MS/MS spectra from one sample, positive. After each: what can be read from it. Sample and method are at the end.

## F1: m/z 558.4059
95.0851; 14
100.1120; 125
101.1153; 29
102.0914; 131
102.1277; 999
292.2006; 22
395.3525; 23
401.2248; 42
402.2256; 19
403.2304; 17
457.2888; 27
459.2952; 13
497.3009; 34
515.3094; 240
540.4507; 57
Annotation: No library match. No confident formula. Small ions: 102.1277 C6H16N+, 100.1120 C6H14N+. It comes off at 1885 s.

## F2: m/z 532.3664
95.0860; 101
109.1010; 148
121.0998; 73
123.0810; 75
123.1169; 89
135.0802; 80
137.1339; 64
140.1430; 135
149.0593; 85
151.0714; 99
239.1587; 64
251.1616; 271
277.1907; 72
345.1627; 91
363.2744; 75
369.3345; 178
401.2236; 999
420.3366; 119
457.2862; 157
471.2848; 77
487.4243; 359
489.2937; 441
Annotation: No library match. No confident formula. Small ions: 140.1430 C9H18N+, 123.1169 C9H15+, 123.0810 C8H11O+, 109.1010 C8H13+, 95.0860 C7H11+. It comes off at 1885 s.

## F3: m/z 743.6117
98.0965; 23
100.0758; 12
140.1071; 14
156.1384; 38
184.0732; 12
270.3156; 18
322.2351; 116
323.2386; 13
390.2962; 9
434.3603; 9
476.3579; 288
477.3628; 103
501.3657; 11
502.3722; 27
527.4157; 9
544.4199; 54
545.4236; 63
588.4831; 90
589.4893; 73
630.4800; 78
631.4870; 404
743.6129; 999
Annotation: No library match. Ranked ion formulas (unconfirmed): C42H83N2O8+ (95% of fragment height). Small ions: 98.0965 C6H12N+. It comes off at 1893 s.

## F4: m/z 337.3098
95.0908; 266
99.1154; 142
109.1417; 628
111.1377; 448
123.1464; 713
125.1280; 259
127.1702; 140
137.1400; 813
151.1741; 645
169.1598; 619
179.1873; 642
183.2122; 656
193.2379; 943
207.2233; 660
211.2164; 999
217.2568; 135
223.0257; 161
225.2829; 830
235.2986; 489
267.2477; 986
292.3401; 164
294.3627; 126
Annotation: Composition C22H41O2+; not identified further. A better scan would help confirm this. Some main peaks are unassigned, so the spectrum may be mixed. It comes off at 1900 s.

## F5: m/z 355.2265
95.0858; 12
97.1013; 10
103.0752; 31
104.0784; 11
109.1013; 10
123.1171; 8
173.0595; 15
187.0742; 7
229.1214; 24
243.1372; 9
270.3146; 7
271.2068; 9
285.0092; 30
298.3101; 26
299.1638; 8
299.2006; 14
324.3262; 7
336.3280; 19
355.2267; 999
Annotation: Tentative composition C23H31O3+. Estimated probability 0.51. It comes off at 1902 s.
Fragment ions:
355.2267 C23H31O3+ (precursor)
299.2006 C20H27O2+ (loss of C3H4O)
299.1638 C19H23O3+ (loss of C4H8)
271.2068 C19H27O+ (loss of C4H4O2)
243.1372 C16H19O2+
229.1214 C15H17O2+
187.0742 C12H11O2+
173.0595 C11H9O2+
123.1171 C9H15+
109.1013 C8H13+
103.0752 C5H11O2+
97.1013 C7H13+
95.0858 C7H11+

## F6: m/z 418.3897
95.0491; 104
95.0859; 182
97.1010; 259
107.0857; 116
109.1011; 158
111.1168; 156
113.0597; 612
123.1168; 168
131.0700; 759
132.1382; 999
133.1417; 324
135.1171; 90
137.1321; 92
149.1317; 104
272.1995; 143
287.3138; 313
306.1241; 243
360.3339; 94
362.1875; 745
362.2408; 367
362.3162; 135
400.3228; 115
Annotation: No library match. No confident formula. Small ions: 149.1317 C11H17+, 137.1321 C10H17+, 135.1171 C10H15+, 132.1382 C7H18NO+, 123.1168 C9H15+, 111.1168 C8H15+, 109.1011 C8H13+, 107.0857 C8H11+, 97.1010 C7H13+, 95.0859 C7H11+. It comes off at 1905 s.

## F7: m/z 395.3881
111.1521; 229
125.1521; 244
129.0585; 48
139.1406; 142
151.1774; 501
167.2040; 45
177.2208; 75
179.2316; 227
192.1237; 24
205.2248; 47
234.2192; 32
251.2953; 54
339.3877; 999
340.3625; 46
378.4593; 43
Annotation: Composition C26H51O2+; not identified further. A better scan would help confirm this. Some main peaks are unassigned, so the spectrum may be mixed. It comes off at 1909 s.

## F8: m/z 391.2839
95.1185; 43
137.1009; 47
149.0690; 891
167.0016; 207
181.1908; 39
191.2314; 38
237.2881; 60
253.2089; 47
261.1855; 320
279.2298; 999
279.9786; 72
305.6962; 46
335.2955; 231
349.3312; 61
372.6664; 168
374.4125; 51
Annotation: Tentative composition C24H39O4+. Estimated probability 0.76. It comes off at 1913 s.
Fragment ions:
335.2955 C22H39O2+ (loss of C2O2)
279.2298 C18H31O2+
261.1855 C17H25O2+

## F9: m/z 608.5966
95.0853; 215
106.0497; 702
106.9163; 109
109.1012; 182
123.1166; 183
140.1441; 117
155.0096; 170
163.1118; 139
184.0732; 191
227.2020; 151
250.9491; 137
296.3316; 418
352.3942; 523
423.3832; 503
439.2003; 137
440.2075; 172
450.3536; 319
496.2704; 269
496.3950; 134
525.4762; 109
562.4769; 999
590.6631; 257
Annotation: Tentative composition C39H78NO3+. A better scan would help confirm this. Estimated probability 0.78. It comes off at 1917 s.
Fragment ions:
423.3832 C27H51O3+
352.3942 C24H50N+
296.3316 C20H42N+
227.2020 C14H27O2+
163.1118 C11H15O+
140.1441 C9H18N+
123.1166 C9H15+
109.1012 C8H13+
106.0497 C3H8NO3+
95.0853 C7H11+

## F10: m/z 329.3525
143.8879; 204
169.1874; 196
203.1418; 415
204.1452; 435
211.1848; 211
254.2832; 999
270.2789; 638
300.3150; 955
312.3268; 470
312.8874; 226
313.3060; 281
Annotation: Tentative composition C20H45N2O+. Estimated probability 0.51. It comes off at 1918 s.
Fragment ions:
312.3268 C20H42NO+ (loss of NH3)
270.2789 C17H36NO+ (loss of C3H9N)
254.2832 C17H36N+ (loss of C3H9NO)

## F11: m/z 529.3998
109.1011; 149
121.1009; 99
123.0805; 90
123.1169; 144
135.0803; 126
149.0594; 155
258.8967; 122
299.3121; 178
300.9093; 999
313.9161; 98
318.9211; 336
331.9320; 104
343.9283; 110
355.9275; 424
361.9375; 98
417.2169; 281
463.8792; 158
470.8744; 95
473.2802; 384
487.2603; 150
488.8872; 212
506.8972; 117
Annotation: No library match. No confident formula. Small ions: 123.1169 C9H15+, 121.1009 C9H13+, 109.1011 C8H13+. It comes off at 1923 s.

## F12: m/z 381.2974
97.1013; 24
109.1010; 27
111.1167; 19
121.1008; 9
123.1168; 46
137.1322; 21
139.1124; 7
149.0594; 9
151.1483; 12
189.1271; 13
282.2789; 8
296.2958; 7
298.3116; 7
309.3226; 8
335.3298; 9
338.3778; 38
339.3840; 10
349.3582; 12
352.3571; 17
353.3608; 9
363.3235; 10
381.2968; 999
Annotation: Tentative composition C21H42NaO4+. Estimated probability 0.78. It comes off at 1925 s.
Fragment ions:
381.2968 C21H42NaO4+ (precursor)
151.1483 C11H19+
139.1124 C9H15O+
137.1322 C10H17+
123.1168 C9H15+
121.1008 C9H13+
111.1167 C8H15+
109.1010 C8H13+
97.1013 C7H13+

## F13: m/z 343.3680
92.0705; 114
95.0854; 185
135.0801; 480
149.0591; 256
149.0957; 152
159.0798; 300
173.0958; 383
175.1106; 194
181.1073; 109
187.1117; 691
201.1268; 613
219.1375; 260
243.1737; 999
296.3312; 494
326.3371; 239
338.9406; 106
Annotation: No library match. No confident formula. Small ions: 95.0854 C7H11+, 92.0705 C3H10NO2+. It comes off at 1932 s.

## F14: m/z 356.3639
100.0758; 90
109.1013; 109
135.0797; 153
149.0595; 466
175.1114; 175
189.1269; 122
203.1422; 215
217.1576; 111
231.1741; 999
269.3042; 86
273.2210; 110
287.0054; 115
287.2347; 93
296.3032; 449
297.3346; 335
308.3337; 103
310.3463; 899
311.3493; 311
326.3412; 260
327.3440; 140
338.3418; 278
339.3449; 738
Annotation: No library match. No confident formula. Small ions: 109.1013 C8H13+. It comes off at 1933 s.

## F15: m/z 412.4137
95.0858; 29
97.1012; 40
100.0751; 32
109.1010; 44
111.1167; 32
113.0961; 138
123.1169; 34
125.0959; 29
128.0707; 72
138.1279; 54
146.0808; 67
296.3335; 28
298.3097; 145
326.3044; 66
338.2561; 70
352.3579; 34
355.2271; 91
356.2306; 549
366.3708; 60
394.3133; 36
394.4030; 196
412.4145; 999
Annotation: Tentative composition C26H54NO2+. It comes off at 1935 s.

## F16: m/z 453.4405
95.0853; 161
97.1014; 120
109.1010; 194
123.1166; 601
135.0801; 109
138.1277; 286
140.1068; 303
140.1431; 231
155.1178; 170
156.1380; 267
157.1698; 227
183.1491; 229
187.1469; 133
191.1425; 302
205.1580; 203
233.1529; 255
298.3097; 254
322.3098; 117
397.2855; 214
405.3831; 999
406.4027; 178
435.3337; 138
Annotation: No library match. Ranked ion formulas (unconfirmed): C28H57N2O2+ (92% of fragment height). Small ions: 157.1698 C9H21N2+, 140.1431 C9H18N+, 138.1277 C9H16N+, 123.1166 C9H15+, 109.1010 C8H13+, 97.1014 C7H13+, 95.0853 C7H11+. It comes off at 1938 s.

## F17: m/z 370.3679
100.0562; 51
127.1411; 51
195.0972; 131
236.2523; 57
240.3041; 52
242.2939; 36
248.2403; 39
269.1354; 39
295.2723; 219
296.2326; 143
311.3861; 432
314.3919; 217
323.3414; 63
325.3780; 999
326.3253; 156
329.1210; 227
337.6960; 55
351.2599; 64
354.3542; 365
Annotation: Tentative composition C23H48NO2+. A better scan would help confirm this. Some main peaks are unassigned, so the spectrum may be mixed. It comes off at 1942 s.

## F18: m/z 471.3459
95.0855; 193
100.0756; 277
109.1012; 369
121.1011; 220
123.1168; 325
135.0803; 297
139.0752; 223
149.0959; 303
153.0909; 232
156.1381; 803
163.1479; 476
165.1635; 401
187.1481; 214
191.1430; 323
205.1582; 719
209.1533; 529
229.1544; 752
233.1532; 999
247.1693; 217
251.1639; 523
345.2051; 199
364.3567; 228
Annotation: C30H47O4+; most likely C30H46O4 as [M+H]+. No structure assigned. Estimated probability 0.75. It comes off at 1945 s.
Possible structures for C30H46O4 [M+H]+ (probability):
enoxolone, CC1(C(=O)O)CCC2(C)CCC3(C)C(=CC(=O)C4C5(C)CCC(O)C(C)(C)C5CCC43C)C2C1, p=0.28
C=C1CCC(CC=C(C)CCC=C(CCC=C(C)C)C(=O)O)C(C)(C)C1CCC(C)=CC(=O)O, p=0.09
Obtusilin, CC1CCC2(C(=O)O)CCC3(C)C(=CC(=O)C4C5(C)CCC(O)C(C)(C)C5CCC43C)C2C1C, p=0.03
other, p=0.60
Fragment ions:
345.2051 C21H29O4+
251.1639 C15H23O3+
247.1693 C16H23O2+
233.1532 C15H21O2+
209.1533 C13H21O2+
205.1582 C14H21O+
191.1430 C13H19O+
187.1481 C14H19+
165.1635 C12H21+
163.1479 C12H19+
153.0909 C9H13O2+
149.0959 C10H13O+
139.0752 C8H11O2+
135.0803 C9H11O+
123.1168 C9H15+
121.1011 C9H13+
109.1012 C8H13+
95.0855 C7H11+

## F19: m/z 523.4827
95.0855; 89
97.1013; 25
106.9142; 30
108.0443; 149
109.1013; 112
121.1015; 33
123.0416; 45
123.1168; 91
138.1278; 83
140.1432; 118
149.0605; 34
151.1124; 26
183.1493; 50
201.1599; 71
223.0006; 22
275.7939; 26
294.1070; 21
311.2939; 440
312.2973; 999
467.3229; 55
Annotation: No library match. No confident formula. Small ions: 140.1432 C9H18N+, 138.1278 C9H16N+, 123.1168 C9H15+, 109.1013 C8H13+, 95.0855 C7H11+. It comes off at 1948 s.

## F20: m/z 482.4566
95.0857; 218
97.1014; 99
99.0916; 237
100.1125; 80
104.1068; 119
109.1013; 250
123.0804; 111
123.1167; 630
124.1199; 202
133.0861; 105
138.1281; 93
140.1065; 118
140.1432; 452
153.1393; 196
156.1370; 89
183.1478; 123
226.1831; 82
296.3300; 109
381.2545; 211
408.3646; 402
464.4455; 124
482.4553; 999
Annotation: Tentative composition C30H60NO3+. This ion alone may not settle the call. Estimated probability 0.52. It comes off at 1949 s.
Fragment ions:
482.4553 C30H60NO3+ (precursor)
464.4455 C30H58NO2+ (loss of H2O)
296.3300 C20H42N+
123.1167 C9H15+
123.0804 C8H11O+
109.1013 C8H13+
97.1014 C7H13+
95.0857 C7H11+

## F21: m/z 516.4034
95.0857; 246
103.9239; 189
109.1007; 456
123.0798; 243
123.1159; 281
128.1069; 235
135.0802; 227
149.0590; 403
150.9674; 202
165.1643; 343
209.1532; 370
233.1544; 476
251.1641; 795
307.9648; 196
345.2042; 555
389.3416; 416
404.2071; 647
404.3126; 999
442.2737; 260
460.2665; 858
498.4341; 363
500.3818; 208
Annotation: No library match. No confident formula. Small ions: 165.1643 C12H21+, 109.1007 C8H13+, 95.0857 C7H11+. It comes off at 1952 s.

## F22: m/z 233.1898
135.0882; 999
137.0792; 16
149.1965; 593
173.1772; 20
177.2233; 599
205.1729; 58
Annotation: Composition C16H25O+; not identified further. A better scan would help confirm this. Some main peaks are unassigned, so the spectrum may be mixed. It comes off at 1960 s.

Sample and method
Organism or sample type: Homo sapiens
Acquired on: LTQ Orbitrap Velos
Treatment: icMERS-CoV infection
Method: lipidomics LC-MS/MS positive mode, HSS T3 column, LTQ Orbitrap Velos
Material: primary human airway epithelial cells
Time: 36 h
Study: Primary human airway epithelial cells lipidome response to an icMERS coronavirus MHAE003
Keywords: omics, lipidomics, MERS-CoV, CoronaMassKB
